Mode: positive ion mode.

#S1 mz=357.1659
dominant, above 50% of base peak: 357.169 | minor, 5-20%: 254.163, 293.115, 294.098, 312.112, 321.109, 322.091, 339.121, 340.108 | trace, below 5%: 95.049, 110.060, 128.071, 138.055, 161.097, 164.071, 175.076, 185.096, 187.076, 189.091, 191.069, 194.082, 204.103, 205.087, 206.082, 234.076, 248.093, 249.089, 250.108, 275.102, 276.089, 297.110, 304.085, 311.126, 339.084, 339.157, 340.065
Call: Small ions: 138.055 C7H8NO2+, 128.071 C6H10NO2+, 110.060 C6H8NO+, 95.049 C6H7O+. Elutes at 1.1 min.

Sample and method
Source given for the study: environmental samples
Instrument: Q Exactive
Study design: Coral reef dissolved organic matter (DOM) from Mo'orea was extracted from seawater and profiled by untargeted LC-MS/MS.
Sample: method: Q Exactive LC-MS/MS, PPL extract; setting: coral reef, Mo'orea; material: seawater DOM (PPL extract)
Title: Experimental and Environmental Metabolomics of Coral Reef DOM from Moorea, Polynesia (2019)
